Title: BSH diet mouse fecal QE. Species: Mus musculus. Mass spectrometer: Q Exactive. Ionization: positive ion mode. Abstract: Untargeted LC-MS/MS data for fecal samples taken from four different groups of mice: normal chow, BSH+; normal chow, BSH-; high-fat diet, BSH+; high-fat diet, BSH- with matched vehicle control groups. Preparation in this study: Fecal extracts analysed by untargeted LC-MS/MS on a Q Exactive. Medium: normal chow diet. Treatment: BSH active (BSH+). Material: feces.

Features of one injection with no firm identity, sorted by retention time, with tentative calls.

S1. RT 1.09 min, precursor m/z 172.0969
76.040 9999 C2H6NO2+
84.960 827
87.100 255
89.940 771
97.065 455 C6H9O+
98.060 318
100.076 1011 C5H10NO+
107.951 520
121.007 237
125.961 227
126.055 626 C6H8NO2+
126.092 980 C7H12NO+
130.966 2641
137.061 227
148.977 2588
154.087 756 C8H12NO2+
172.097 6391 C8H14NO3+ (precursor)
-> Likely formula C8H13NO3 ([M+H]+, ion C8H14NO3+). Class: Carboxylic acids and derivatives. (p = 0.76)

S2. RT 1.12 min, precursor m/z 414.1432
81.034 3479 C5H5O+
85.011 682 C4H5S+
85.028 2678 C4H5O2+
89.042 3899 C4H9S+
97.029 2170 C5H5O2+
99.044 1887 C5H7O2+
101.006 663 C4H5OS+
101.024 1009 C4H5O3+
109.029 1841 C6H5O2+
113.023 674 C5H5O3+
115.021 720 C5H7OS+
125.006 667 C6H5OS+
127.039 5937 C6H7O3+
143.016 2246 C6H7O2S+
145.049 976 C6H9O4+
173.045 9999 C7H9O5+
185.063 690 C9H13O2S+
189.022 717 C7H9O4S+
191.055 1099 C7H11O6+
203.074 3471 C9H15O3S+
231.069 3130 C10H15O4S+
249.079 4499 C10H17O5S+
-> Tentative composition C15H28NO10S+. (p = 0.58).
Structure candidates, most likely first: C#CCSC1OC(CO)C(OC2OC(CO)C(O)C(O)C2O)C(O)C1O as [M+NH4]+, p=0.14 | COC1OC(CO)C(O)C(OC2OC(CS)C(O)C(O)C2NC(C)=O)C1O as [M+H]+, p=0.07 | C#CCSC1OC(CO)C(O)C(O)C1OC1OC(CO)C(O)C(O)C1O as [M+NH4]+, p=0.06 | none of these, p=0.73

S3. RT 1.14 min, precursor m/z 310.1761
84.081 235
98.060 1864 C5H8NO+
113.060 684 C6H9O2+
116.071 1839 C5H10NO2+
120.081 1525 C8H10N+
121.028 229
126.055 2387 C6H8NO2+
131.070 292
162.022 320
167.118 504 C9H15N2O+
177.102 1468 C10H13N2O+
195.113 1907 C10H15N2O2+
205.097 310
213.124 9999 C10H17N2O3+
310.176 5170 C15H24N3O4+ (precursor)
-> Likely Pro-Pro-Pro, O=C(O)C1CCCN1C(=O)C1CCCN1C(=O)C1CCCN1 or a close isomer (C15H23N3O4, [M+H]+). (p = 0.74).
Structure candidates for C15H23N3O4 [M+H]+, most likely first: Pro-Pro-Pro, O=C(O)C1CCCN1C(=O)C1CCCN1C(=O)C1CCCN1, p=0.74 | none of these, p=0.26

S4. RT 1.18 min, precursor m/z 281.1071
81.045 502 C4H5N2+
100.076 625 C5H10NO+
119.049 217
120.081 552 C8H10N+
122.071 2219 C6H8N3+
123.044 145
123.079 6269 C6H9N3+•
136.076 1678 C8H10NO+
147.044 184
165.055 683
165.077 1035 C7H9N4O+
182.081 669 C7H10N4O2+•
218.117 282
221.090 198
264.124 1145
281.107 9999 C12H17N4O2S+ (precursor)
-> Tentatively Cc1ncc(Cn2c(C)c(CCO)sc2=O)c(N)n1 (C12H16N4O2S, [M+H]+). (p = 0.61).
Structure candidates for C12H16N4O2S [M+H]+, most likely first: Cc1ncc(Cn2c(C)c(CCO)sc2=O)c(N)n1, p=0.61 | none of these, p=0.39

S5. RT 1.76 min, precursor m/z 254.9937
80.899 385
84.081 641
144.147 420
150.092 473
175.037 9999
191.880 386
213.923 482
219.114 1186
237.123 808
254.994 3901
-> Precursor loses SO3 to 175.037.

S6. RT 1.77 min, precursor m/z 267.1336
84.045 441 C4H6NO+
90.027 226
91.054 244
101.071 258
111.985 820
113.964 2252
120.081 5327 C8H10N+
131.975 250
136.076 440 C8H10NO+
141.000 695
152.850 206
158.097 308
166.086 7963 C9H12NO2+
179.116 2639
180.100 685
203.119 284
221.129 1391 C12H17N2O2+
225.121 396
249.124 1181 C13H17N2O3+
250.039 308
267.133 9999 C13H19N2O4+ (precursor)
-> Likely H-Thr-Phe-OH, CC(O)C(N)C(=O)NC(Cc1ccccc1)C(=O)O or a close isomer (C13H18N2O4, [M+H]+). Class: Carboxylic acids and derivatives. (p = 0.82).
Structure candidates for C13H18N2O4 [M+H]+, most likely first: H-Thr-Phe-OH, CC(O)C(N)C(=O)NC(Cc1ccccc1)C(=O)O, p=0.82 | none of these, p=0.18

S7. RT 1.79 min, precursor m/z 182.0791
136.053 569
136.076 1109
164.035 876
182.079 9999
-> The ion is C7H13NNaO3+. This ion alone may not settle the call.

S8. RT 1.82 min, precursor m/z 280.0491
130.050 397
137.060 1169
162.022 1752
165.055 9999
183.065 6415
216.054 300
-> Tentative composition C9H14NO7S+. Some main peaks are unassigned, so the spectrum may be mixed.

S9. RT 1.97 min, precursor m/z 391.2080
84.081 310
86.097 766 C5H12N+
96.045 293
116.071 1504 C5H10NO2+
128.107 229
149.024 9999 C8H5O3+
164.107 1406 C10H14NO+
167.035 851 C8H7O4+
184.097 384
188.071 296
194.081 291
194.117 524 C11H16NO2+
210.113 267
212.128 967 C11H18NO3+
229.155 1255 C11H21N2O3+
230.139 4450 C11H20NO4+
242.103 402 C11H16NO5+
307.166 5649 C16H23N2O4+
337.177 431 C17H25N2O5+
355.187 6020 C17H27N2O6+
373.197 1452 C17H29N2O7+
391.208 720 C17H31N2O8+ (precursor)
-> Tentative composition C17H31N2O8+. (p = 0.68)

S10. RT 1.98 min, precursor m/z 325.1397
84.081 8290 C5H10N+
85.065 1197 C5H9O+
86.097 849 C5H12N+
102.091 438 C5H12NO+
110.071 511
112.039 498 C5H6NO2+
120.081 384 C8H10N+
126.091 3667 C7H12NO+
129.102 279
130.087 6279 C6H12NO2+
136.076 584 C8H10NO+
140.034 4611 C6H6NO3+
154.050 6537 C7H8NO3+
154.086 446 C8H12NO2+
156.077 375
162.022 344
172.097 4873 C8H14NO3+
195.080 393
253.129 301
307.131 269
307.165 249
325.140 9999 C15H21N2O6+ (precursor)
-> Tentative composition C15H21N2O6+. The call may need more than this one scan. (p = 0.52)

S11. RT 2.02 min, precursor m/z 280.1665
84.045 264 C4H6NO+
84.081 1739 C5H10N+
86.097 2228 C5H12N+
101.060 536 C5H9O2+
109.076 1160 C6H9N2+
110.072 347 C5H8N3+
129.102 432 C6H13N2O+
130.051 271 C5H8NO3+
130.087 579 C6H12NO2+
147.113 449 C6H15N2O2+
160.061 262
165.056 299 C9H9O3+
175.123 1680 C11H15N2+
177.139 269 C11H17N2+
180.102 1313 C10H14NO2+
192.150 851 C11H18N3+
193.134 880 C11H17N2O+
227.093 254
236.177 259
238.155 1105 C12H20N3O2+
262.154 243 C14H20N3O2+
280.166 9999 C14H22N3O3+ (precursor)
-> Likely formula C14H21N3O3 ([M+H]+, ion C14H22N3O3+). (p = 0.79)

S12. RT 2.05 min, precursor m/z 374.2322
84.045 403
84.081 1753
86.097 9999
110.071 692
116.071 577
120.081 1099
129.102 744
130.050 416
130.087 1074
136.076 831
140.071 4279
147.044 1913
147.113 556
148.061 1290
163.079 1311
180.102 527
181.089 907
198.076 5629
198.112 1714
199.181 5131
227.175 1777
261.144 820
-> By mass alone: 148.061 C5H10NO4+, 147.113 C6H15N2O2+, 140.071 C7H10NO2+, 136.076 C8H10NO+, 130.087 C6H12NO2+, 120.081 C8H10N+, 116.071 C5H10NO2+, 110.071 C5H8N3+, 86.097 C5H12N+, 84.081 C5H10N+.

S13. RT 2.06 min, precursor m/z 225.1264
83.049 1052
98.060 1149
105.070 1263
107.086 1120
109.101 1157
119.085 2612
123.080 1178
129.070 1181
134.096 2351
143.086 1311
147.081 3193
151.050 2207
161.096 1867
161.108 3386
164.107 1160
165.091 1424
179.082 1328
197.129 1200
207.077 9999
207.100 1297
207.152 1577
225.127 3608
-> By mass alone: 143.086 C11H11+, 129.070 C10H9+, 123.080 C8H11O+, 119.085 C9H11+, 109.101 C8H13+, 107.086 C8H11+, 105.070 C8H9+, 83.049 C5H7O+.

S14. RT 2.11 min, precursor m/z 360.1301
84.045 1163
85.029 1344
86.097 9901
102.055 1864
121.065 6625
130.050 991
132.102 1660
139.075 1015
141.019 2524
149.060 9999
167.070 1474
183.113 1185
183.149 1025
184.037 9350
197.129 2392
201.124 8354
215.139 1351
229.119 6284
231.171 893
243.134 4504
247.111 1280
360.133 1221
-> By mass alone: 141.019 C6H5O4+, 132.102 C6H14NO2+, 130.050 C5H8NO3+, 121.065 C8H9O+, 102.055 C4H8NO2+, 86.097 C5H12N+, 85.029 C4H5O2+, 84.045 C4H6NO+.

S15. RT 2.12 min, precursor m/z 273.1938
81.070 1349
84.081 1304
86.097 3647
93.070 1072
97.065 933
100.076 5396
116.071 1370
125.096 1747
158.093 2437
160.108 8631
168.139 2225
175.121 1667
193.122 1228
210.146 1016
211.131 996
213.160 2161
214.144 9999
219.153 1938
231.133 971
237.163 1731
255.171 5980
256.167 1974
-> Precursor loses NH3 to 256.167. By mass alone: 168.139 C10H18NO+, 160.108 C6H14N3O2+, 158.093 C6H12N3O2+, 125.096 C8H13O+, 116.071 C5H10NO2+, 100.076 C5H10NO+, 97.065 C6H9O+, 93.070 C7H9+, 86.097 C5H12N+, 84.081 C5H10N+, 81.070 C6H9+.

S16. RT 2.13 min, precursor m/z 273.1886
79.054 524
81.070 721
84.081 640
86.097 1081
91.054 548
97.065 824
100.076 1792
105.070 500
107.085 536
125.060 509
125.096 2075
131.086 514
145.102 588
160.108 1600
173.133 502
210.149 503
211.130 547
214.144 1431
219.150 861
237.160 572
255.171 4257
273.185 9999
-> By mass alone: 125.096 C8H13O+, 97.065 C6H9O+, 86.097 C5H12N+, 81.070 C6H9+.

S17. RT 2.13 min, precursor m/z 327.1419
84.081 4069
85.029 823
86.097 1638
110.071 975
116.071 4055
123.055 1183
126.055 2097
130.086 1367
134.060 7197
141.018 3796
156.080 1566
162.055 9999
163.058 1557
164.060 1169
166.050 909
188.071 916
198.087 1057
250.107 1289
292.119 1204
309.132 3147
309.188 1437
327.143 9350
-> Tentative formulas, best first: C10H24N4O6P+ 0.23; C12H19N6O5+ 0.09. Precursor loses H2O to 309.132. By mass alone: 130.086 C6H12NO2+, 126.055 C6H8NO2+, 123.055 C6H7N2O+, 116.071 C5H10NO2+, 110.071 C5H8N3+, 86.097 C5H12N+, 85.029 C4H5O2+, 84.081 C5H10N+.

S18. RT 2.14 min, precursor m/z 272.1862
81.070 1618 C6H9+
105.070 2680 C8H9+
109.065 1454 C7H9O+
133.065 2529 C9H9O+
135.081 1783 C9H11O+
137.060 1490 C8H9O2+
142.123 1636 C8H16NO+
151.076 1817
162.092 1650
166.087 1603
190.086 2301
208.097 4704
218.082 2195
226.107 2109
236.093 1876
236.128 2834
236.165 1584 C14H22NO2+
237.149 1697 C14H21O3+
254.104 2372
254.138 2109
254.175 3969 C14H24NO3+
272.186 9999 C14H26NO4+ (precursor)
-> Tentative composition C14H26NO4+. (p = 0.66)

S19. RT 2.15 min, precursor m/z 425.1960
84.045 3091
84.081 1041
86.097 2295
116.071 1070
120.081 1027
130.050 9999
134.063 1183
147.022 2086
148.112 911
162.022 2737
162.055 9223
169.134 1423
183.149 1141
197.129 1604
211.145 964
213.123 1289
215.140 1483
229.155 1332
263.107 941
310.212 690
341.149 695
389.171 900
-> Tentative formulas, best first: C17H33N2O8S+ 0.12. By mass alone: 169.134 C9H17N2O+, 130.050 C5H8NO3+, 120.081 C8H10N+, 116.071 C5H10NO2+, 86.097 C5H12N+, 84.081 C5H10N+, 84.045 C4H6NO+.

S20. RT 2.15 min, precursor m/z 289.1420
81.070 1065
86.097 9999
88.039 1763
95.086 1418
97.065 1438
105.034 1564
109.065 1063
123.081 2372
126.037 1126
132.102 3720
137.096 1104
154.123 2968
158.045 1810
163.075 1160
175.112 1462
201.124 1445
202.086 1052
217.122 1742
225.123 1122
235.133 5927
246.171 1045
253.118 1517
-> By mass alone: 154.123 C9H16NO+, 137.096 C9H13O+, 132.102 C6H14NO2+, 123.081 C8H11O+, 109.065 C7H9O+, 97.065 C6H9O+, 95.086 C7H11+, 88.039 C3H6NO2+, 86.097 C5H12N+, 81.070 C6H9+.

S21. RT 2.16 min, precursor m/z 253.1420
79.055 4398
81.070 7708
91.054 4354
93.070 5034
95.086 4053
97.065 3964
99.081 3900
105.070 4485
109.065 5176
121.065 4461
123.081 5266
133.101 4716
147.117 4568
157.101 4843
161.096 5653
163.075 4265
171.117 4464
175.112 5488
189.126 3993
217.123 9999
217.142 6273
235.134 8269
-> Precursor loses CH2O2 + H2O to 189.126. By mass alone: 147.117 C11H15+, 133.101 C10H13+, 123.081 C8H11O+, 121.065 C8H9O+, 109.065 C7H9O+, 105.070 C8H9+, 99.081 C6H11O+, 97.065 C6H9O+, 95.086 C7H11+, 93.070 C7H9+, 91.054 C7H7+, 81.070 C6H9+, 79.055 C6H7+.

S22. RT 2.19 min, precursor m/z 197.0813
81.070 284
86.097 426
91.054 442 C7H7+
93.070 567 C7H9+
94.073 626
95.049 345
95.086 299
105.070 313
109.101 884 C8H13+
119.086 467 C9H11+
125.060 3061 C7H9O2+
133.065 364
133.101 364
137.060 693 C8H9O2+
137.096 3527
151.039 9999 C8H7O3+
151.075 1107 C9H11O2+
154.123 1627
179.070 4489 C10H11O3+
179.104 497
179.119 327
197.081 1272 C10H13O4+ (precursor)
-> Tentatively beta-Hydroxypropiovanillone, COc1cc(C(=O)CCO)ccc1O (C10H12O4, [M+H]+). Class: Organooxygen compounds. (p = 0.55).
Structure candidates for C10H12O4 [M+H]+, most likely first: beta-Hydroxypropiovanillone, COc1cc(C(=O)CCO)ccc1O, p=0.55 | 3-hydroxy-1-(3-hydroxy-4-methoxyphenyl)propan-1-one, COc1ccc(C(=O)CCO)cc1O, p=0.03 | none of these, p=0.42
